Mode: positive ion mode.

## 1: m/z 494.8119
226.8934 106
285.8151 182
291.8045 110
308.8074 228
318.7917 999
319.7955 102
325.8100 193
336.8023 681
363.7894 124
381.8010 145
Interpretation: Reads as inorganic or metal-containing ion. RT = 605 s

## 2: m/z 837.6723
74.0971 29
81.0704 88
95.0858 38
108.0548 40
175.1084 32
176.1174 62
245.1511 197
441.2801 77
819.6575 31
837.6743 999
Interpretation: Small ions: 95.0858 C7H11+, 81.0704 C6H9+, 74.0971 C4H12N+. RT = 605 s

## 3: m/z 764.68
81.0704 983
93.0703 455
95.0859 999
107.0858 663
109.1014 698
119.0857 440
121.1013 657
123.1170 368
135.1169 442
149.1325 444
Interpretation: Small ions: 149.1325 C11H17+, 123.1170 C9H15+, 119.0857 C9H11+, 109.1014 C8H13+, 107.0858 C8H11+, 95.0859 C7H11+, 93.0703 C7H9+, 81.0704 C6H9+. RT = 605 s

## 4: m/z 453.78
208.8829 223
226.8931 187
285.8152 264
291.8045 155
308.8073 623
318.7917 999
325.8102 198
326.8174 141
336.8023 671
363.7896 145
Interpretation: Reads as inorganic or metal-containing ion. RT = 606 s

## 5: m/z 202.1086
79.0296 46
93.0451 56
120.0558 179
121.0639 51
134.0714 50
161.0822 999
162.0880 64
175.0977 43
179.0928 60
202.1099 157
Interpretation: Small ions: 161.0822 C8H9N4+, 134.0714 C7H8N3+, 120.0558 C6H6N3+, 93.0451 C5H5N2+. RT = 606 s

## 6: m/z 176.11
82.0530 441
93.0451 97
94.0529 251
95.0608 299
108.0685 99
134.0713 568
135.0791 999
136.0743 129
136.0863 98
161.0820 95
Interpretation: No annotation. RT = 607 s

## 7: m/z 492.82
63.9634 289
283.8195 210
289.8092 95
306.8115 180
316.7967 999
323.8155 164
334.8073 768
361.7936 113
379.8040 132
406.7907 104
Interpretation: Reads as inorganic or metal-containing ion. RT = 607 s

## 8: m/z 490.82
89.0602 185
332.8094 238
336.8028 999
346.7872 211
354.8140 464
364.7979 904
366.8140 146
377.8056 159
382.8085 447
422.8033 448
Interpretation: Reads as inorganic or metal-containing ion. RT = 607 s

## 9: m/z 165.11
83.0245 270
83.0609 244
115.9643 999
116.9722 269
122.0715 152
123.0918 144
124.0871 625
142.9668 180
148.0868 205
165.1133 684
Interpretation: Small ions: 83.0609 C4H7N2+. RT = 607 s

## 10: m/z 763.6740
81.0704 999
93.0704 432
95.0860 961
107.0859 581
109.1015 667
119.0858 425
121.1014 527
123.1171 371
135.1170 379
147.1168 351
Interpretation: Small ions: 123.1171 C9H15+, 119.0858 C9H11+, 109.1015 C8H13+, 107.0859 C8H11+, 95.0860 C7H11+, 93.0704 C7H9+, 81.0704 C6H9+. RT = 608 s

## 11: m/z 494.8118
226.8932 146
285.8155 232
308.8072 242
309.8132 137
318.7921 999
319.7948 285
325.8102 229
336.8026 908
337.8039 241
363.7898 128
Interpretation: Reads as inorganic or metal-containing ion. RT = 608 s

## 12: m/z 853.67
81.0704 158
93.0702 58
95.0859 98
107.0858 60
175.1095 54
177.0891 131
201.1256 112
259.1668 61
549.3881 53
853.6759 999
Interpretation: Small ions: 107.0858 C8H11+, 95.0859 C7H11+, 93.0702 C7H9+, 81.0704 C6H9+. RT = 608 s

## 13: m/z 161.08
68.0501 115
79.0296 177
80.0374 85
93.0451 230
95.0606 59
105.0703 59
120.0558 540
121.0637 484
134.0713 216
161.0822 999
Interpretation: Small ions: 95.0606 C5H7N2+, 93.0451 C5H5N2+, 79.0296 C4H3N2+, 68.0501 C4H6N+. RT = 608 s

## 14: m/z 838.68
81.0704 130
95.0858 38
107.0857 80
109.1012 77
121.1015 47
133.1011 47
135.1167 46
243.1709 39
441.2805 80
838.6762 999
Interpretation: Small ions: 109.1012 C8H13+, 107.0857 C8H11+, 95.0858 C7H11+, 81.0704 C6H9+. RT = 608 s

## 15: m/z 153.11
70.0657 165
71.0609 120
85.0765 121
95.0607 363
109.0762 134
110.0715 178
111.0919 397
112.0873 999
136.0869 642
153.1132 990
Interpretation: Small ions: 85.0765 C4H9N2+, 71.0609 C3H7N2+, 70.0657 C4H8N+. Often a marker: 70.0657 (proline immonium); isomers are possible. RT = 608 s

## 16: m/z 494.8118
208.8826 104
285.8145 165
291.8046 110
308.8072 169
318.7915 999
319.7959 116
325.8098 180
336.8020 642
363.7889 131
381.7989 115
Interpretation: Reads as inorganic or metal-containing ion. RT = 609 s

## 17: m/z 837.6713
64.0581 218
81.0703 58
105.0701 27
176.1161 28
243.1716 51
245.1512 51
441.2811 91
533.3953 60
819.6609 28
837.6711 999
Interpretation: Small ions: 105.0701 C8H9+, 81.0703 C6H9+. RT = 609 s

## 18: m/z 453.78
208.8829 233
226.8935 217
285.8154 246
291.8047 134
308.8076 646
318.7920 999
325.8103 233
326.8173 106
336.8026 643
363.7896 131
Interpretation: Reads as inorganic or metal-containing ion. RT = 609 s

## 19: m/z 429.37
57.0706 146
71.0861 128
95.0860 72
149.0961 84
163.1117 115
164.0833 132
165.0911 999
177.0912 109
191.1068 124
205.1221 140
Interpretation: Small ions: 163.1117 C11H15O+, 149.0961 C10H13O+, 95.0860 C7H11+, 71.0861 C5H11+, 57.0706 C4H9+. RT = 609 s

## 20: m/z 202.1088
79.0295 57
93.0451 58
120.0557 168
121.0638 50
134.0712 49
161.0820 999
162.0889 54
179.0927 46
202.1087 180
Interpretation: Small ions: 120.0557 C6H6N3+, 93.0451 C5H5N2+, 79.0295 C4H3N2+. RT = 610 s

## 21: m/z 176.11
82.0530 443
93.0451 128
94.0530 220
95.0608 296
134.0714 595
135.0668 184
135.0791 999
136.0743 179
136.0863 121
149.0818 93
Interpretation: Not annotated. RT = 610 s

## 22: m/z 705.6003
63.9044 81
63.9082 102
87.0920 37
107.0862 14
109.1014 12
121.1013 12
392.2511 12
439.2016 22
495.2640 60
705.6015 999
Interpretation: Small ions: 109.1014 C8H13+, 107.0862 C8H11+, 87.0920 C4H11N2+. RT = 610 s

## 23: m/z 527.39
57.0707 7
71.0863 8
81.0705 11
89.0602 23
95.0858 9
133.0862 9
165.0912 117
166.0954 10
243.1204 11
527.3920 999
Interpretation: Small ions: 95.0858 C7H11+, 89.0602 C4H9O2+, 81.0705 C6H9+, 71.0863 C5H11+. Often a marker: 89.0602 (polyethylene glycol unit); isomers are possible. RT = 610 s

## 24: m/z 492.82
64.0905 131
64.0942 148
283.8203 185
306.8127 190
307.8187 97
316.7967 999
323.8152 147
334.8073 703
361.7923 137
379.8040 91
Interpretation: Reads as inorganic or metal-containing ion. RT = 611 s

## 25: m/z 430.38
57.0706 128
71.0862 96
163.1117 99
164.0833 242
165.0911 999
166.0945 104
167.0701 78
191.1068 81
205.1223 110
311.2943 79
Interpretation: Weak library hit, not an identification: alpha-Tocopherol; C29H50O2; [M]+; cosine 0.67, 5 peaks. Small ions: 163.1117 C11H15O+, 71.0862 C5H11+, 57.0706 C4H9+. RT = 611 s

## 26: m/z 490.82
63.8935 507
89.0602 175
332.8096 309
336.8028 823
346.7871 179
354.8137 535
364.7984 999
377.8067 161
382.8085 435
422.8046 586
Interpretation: Reads as inorganic or metal-containing ion. RT = 611 s

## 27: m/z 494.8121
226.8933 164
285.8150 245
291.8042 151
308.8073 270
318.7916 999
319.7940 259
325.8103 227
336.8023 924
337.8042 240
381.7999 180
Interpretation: Reads as inorganic or metal-containing ion. RT = 611 s

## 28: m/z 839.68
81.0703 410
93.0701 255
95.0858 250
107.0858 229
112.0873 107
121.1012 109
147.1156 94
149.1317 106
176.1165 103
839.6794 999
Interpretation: Small ions: 112.0873 C5H10N3+, 107.0858 C8H11+, 95.0858 C7H11+, 93.0701 C7H9+, 81.0703 C6H9+. RT = 611 s

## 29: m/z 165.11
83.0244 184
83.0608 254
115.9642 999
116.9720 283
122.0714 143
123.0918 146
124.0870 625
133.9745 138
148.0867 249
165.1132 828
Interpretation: Small ions: 83.0608 C4H7N2+. RT = 611 s

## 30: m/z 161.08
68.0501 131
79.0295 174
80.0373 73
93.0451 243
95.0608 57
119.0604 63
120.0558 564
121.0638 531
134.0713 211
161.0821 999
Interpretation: Small ions: 95.0608 C5H7N2+, 93.0451 C5H5N2+, 79.0295 C4H3N2+, 68.0501 C4H6N+. RT = 612 s

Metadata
Organism or sample type: Euphorbiaceae
Acquired on: Q-Exactive Plus
Preparation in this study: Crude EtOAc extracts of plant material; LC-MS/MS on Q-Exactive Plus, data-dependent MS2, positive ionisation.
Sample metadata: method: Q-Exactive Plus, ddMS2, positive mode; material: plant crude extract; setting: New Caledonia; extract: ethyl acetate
Data set: New Caledonian Euphorbiaceae part2
